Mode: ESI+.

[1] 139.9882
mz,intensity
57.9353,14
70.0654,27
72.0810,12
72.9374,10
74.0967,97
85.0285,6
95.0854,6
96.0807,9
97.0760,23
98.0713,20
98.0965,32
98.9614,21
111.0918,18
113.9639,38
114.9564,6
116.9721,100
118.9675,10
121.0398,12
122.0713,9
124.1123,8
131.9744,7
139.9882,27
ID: Likely inorganic or metal-containing ion. A better scan would help confirm this. (p = 0.78). Retention time: 387 s.

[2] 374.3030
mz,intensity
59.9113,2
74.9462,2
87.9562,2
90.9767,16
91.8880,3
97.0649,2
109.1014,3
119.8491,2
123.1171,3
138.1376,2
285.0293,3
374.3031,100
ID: Composition C22H41NNaO2+; not identified further. This ion alone may not settle the call. Retention time: 392 s.

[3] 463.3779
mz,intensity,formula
69.0702,9,C5H9+
73.0471,6,
81.0701,12,C6H9+
83.0857,6,C6H11+
91.0574,14,
95.0856,11,C7H11+
109.1013,7,C8H13+
149.0451,6,
149.0963,51,C10H13O+
150.0997,8,
165.0912,100,C10H13O2+
166.0943,12,
191.1068,7,C12H15O2+
205.1229,17,C13H17O2+
223.0640,20,
225.0429,21,
227.0222,8,
281.0511,7,
285.0105,6,
299.0619,32,
300.0618,6,
301.0594,6,
ID: Tentatively Cc1c(C)c2c(c(C)c1O)CCC(C)(CCCC(C)CCCC(C)(O)CCCC(C)(C)O)O2 or a related isomer (C29H50O4, [M+H]+). Likely class: Prenol lipids. (p = 0.51). Retention time: 385 s.
Candidates for C29H50O4 [M+H]+, with the chance of each: Cc1c(C)c2c(c(C)c1O)CCC(C)(CCCC(C)CCCC(C)(O)CCCC(C)(C)O)O2: 0.39 | Cc1c(C)c2c(c(C)c1O)CCC(C)(CCCC(C)CC(O)CC(C)CCCC(C)(C)O)O2: 0.05 | Cc1c(C)c2c(c(C)c1O)CC(OO)C(C)(CCCC(C)CCCC(C)CCCC(C)C)O2: 0.04 | none of these: 0.52

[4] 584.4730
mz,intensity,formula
57.0705,3,
59.0496,4,
71.0858,5,C5H11+
87.0441,6,C4H7O2+
89.0598,100,C4H9O2+
90.0630,4,
104.9670,3,
109.1016,3,
111.8670,3,
133.0862,62,C6H13O3+
177.1122,15,C8H17O4+
309.8295,3,
357.8329,3,
371.2284,14,C16H35O9+
372.2303,3,
373.4137,3,
509.1349,3,
544.4415,3,
546.4470,3,
547.5523,3,
556.4990,3,
556.7007,4,
ID: Tentatively CCCCCCCCCCCCCCOCCOCCOCCOCCOCCOCCOCCOCCO or a related isomer (C30H62O9, [M+NH4]+). Likely class: Organooxygen compounds. (p = 0.58). Retention time: 392 s.
Candidates for C30H62O9 [M+NH4]+, with the chance of each: CCCCCCCCCCCCCCOCCOCCOCCOCCOCCOCCOCCOCCO: 0.58 | none of these: 0.42

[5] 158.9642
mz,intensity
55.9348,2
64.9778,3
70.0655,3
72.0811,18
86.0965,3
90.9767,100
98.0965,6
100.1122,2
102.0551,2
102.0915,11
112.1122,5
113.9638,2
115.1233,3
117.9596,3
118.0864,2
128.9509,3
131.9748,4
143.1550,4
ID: No confident formula. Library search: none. Retention time: 383 s.

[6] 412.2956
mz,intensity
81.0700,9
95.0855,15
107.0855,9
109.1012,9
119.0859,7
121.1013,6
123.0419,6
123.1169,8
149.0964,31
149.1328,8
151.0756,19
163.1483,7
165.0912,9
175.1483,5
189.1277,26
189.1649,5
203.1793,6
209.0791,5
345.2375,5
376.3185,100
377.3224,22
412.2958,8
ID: Precursor loses HCl to 376.3185. By mass alone: 165.0912 C10H13O2+, 163.1483 C12H19+, 151.0756 C9H11O2+, 149.1328 C11H17+, 149.0964 C10H13O+, 123.1169 C9H15+, 121.1013 C9H13+, 119.0859 C9H11+, 109.1012 C8H13+, 107.0855 C8H11+, 95.0855 C7H11+, 81.0700 C6H9+. No confident formula. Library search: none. Retention time: 391 s.

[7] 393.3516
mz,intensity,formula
81.0701,45,C6H9+
89.0598,66,
95.0856,63,C7H11+
107.0856,22,C8H11+
109.1014,35,C8H13+
119.0857,19,C9H11+
121.1014,22,C9H13+
123.1170,26,C9H15+
133.0862,34,
137.1329,22,C10H17+
149.0234,32,
149.1324,22,C11H17+
163.1482,36,C12H19+
177.1641,23,C13H21+
187.1486,21,C14H19+
195.1232,100,
201.1639,20,C15H21+
213.1641,21,C16H21+
215.1796,19,C16H23+
217.1950,19,C16H25+
255.2104,26,C19H27+
393.3520,57,C29H45+ (precursor)
ID: Composition C29H45+; not identified further. This ion alone may not settle the call. (p = 0.97). Retention time: 391 s.

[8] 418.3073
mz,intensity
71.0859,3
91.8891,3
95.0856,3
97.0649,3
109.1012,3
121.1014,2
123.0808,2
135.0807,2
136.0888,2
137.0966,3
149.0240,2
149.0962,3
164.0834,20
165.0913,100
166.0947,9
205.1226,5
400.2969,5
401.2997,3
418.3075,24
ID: By mass alone: 165.0913 C10H13O2+. Formula candidates: C24H40N3O3+ (score 0.45, explains 86%); C22H45NO4P+ (score 0.27, explains 83%). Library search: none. Retention time: 390 s.
